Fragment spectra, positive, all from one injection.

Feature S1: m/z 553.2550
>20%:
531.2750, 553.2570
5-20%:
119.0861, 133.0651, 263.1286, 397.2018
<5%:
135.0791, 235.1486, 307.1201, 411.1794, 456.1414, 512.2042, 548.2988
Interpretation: Tentative composition C33H38NaO6+. This ion alone may not settle the call. It comes off at 2.1 min.

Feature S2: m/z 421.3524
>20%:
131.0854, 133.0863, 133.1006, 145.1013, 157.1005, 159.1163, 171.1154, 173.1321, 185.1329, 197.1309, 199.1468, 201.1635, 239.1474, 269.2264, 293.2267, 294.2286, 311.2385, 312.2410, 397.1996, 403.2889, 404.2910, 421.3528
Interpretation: Tentative composition C23H49O6+. This scan alone may not settle the call. It comes off at 2.1 min.

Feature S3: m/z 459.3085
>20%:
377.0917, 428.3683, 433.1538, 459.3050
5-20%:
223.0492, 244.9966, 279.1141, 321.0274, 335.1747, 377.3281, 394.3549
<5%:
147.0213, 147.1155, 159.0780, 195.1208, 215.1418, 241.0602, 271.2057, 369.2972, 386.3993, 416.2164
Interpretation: Tentative composition C23H48KO6+. This ion alone may not settle the call. Some main peaks are unassigned, so the spectrum may be mixed. It comes off at 2.2 min.

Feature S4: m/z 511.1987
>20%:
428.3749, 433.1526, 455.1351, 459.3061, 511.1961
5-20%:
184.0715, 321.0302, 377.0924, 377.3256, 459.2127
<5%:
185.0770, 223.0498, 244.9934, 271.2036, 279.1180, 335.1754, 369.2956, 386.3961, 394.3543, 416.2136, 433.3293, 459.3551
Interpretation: Likely formula C23H38O7P2 ([M+Na]+, ion C23H38NaO7P2+). This ion alone may not settle the call. (p = 0.73). It comes off at 2.2 min.
Annotated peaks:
377.0924 C15H23O7P2+ (C8H15Na lost)
455.1351 C19H30NaO7P2+ (C4H8 lost)
511.1961 C23H38NaO7P2+ precursor

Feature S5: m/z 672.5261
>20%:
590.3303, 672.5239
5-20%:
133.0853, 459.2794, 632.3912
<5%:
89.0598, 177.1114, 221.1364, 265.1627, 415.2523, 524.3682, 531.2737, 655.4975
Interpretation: Tentative composition C34H74NO11+. It comes off at 2.2 min.

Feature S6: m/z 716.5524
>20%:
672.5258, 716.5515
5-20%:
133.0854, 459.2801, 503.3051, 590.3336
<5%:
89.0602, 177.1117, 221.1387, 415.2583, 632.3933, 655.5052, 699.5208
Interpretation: Tentative composition C36H78NO12+. It comes off at 2.2 min.

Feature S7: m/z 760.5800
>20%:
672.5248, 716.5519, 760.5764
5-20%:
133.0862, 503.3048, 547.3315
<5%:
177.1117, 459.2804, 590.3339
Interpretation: Tentative composition C38H82NO13+. This scan alone may not settle the call. It comes off at 2.2 min.

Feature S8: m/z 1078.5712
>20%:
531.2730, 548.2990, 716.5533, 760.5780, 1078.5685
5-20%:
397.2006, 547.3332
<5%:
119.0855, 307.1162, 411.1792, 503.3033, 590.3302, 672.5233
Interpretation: Tentative composition C66H80NO12+. This ion alone may not settle the call. Some main peaks are unassigned, so the spectrum may be mixed. It comes off at 2.2 min.

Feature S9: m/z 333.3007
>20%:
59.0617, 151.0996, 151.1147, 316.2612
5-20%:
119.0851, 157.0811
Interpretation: Tentative composition C19H41O4+. Some main peaks are unassigned, so the spectrum may be mixed. It comes off at 2.2 min.

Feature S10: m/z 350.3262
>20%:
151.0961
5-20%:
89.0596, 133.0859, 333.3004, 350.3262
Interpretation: Tentatively 2-[2-(2-tridecoxyethoxy)ethoxy]ethanol, CCCCCCCCCCCCCOCCOCCOCCO or a related isomer (C19H40O4, [M+NH4]+). Likely class: Organooxygen compounds. (p = 0.51). It comes off at 2.2 min.
Structure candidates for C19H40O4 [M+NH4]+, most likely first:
2-[2-(2-tridecoxyethoxy)ethoxy]ethanol, CCCCCCCCCCCCCOCCOCCOCCO: 51%
not listed: 49%
Annotated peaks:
151.0961 C6H15O4+ (C13H29N lost)
333.3004 C19H41O4+ (NH3 lost)
350.3262 C19H44NO4+ precursor

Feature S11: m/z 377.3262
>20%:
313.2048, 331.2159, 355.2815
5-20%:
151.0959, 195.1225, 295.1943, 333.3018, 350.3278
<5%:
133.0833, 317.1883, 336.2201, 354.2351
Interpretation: Composition C21H45O5+; not identified further. This scan alone may not settle the call. Some main peaks are unassigned, so the spectrum may be mixed. It comes off at 2.2 min.

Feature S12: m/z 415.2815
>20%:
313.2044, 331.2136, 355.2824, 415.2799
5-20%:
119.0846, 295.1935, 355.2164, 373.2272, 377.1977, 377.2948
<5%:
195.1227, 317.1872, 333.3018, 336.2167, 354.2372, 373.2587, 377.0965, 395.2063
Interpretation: Tentative composition C21H44KO5+. This ion alone may not settle the call. Some main peaks are unassigned, so the spectrum may be mixed. It comes off at 2.2 min.

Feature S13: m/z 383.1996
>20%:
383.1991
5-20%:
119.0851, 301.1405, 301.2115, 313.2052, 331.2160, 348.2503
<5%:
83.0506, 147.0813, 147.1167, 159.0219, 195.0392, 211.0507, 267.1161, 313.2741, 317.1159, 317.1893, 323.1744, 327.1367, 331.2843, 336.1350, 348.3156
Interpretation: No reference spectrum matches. Formula: undetermined. Mass differences fit C4H8 to 327.1367. Fragments with one fitting formula: 147.1167 C11H15+, 119.0851 C9H11+. It comes off at 2.2 min.

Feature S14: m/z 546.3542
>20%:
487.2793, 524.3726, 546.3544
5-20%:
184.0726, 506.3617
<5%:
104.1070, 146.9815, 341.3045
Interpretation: Composition C26H54NNaO7P+; not identified further. It comes off at 2.3 min.

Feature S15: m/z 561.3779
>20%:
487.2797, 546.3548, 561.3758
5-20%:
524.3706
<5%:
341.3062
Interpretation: Tentative composition C28H58KO8+. This ion alone may not settle the call. (p = 0.70). It comes off at 2.3 min.

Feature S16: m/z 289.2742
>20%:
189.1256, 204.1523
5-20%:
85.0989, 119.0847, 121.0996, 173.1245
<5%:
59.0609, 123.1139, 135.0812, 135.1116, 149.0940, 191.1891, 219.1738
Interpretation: Composition C17H37O3+; not identified further. This ion alone may not settle the call. Some main peaks are unassigned, so the spectrum may be mixed. It comes off at 2.4 min.

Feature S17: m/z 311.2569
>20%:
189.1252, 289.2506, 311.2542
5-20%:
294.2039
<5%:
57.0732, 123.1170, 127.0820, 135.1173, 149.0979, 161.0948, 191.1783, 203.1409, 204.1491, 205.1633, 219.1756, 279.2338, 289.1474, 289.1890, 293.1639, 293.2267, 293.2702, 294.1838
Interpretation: Tentative composition C17H36NaO3+. This ion alone may not settle the call. It comes off at 2.4 min.

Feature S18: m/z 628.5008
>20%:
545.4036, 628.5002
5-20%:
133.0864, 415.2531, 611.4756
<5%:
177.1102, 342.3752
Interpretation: Tentative composition C32H70NO10+. Some main peaks are unassigned, so the spectrum may be mixed. It comes off at 2.4 min.

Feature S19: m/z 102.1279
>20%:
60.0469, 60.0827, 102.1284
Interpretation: Tentative composition C6H16N+. Some main peaks are unassigned, so the spectrum may be mixed. It comes off at 2.4 min.

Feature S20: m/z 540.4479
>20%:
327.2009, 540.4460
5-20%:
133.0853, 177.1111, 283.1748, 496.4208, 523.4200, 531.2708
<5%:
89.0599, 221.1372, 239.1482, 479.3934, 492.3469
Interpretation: Likely formula C28H58O8 ([M+NH4]+, ion C28H62NO8+). (p = 0.85). It comes off at 2.4 min.
Structure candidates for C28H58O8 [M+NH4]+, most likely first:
CCCCCCCCCCCCCCOCCOCCOCCOCCOCCOCCOCCO: 26%
CCCCCCCCCCCCC(C)OCCOCCOCCOCCOCCOCCOCCO (in silico): 6%
not listed: 68%
Annotated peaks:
239.1482 C10H23O6+
283.1748 C12H27O7+
327.2009 C14H31O8+
479.3934 C26H55O7+ (C2H7NO lost)
523.4200 C28H59O8+ (NH3 lost)
540.4460 C28H62NO8+ precursor

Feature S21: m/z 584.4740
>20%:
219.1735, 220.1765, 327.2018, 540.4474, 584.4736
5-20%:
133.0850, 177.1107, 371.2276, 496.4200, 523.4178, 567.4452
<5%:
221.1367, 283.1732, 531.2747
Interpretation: Composition C30H66NO9+; not identified further. This scan alone may not settle the call. It comes off at 2.4 min.

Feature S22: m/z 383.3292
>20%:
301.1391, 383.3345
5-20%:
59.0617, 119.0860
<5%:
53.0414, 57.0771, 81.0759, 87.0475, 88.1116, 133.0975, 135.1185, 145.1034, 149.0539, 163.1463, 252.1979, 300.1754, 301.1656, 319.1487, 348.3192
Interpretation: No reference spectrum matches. Formula: undetermined. Fragments with one fitting formula: 119.0860 C9H11+, 88.1116 C5H14N+. It comes off at 2.4 min.

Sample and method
Organism or sample type: Mus musculus
Time: 1 year old
Genotype: ABCA1/ABCG1 double knockout, macrophage specific (LysM Cre)
Material: retinal tissue
Method: QTOF positive mode
Sex: female
Data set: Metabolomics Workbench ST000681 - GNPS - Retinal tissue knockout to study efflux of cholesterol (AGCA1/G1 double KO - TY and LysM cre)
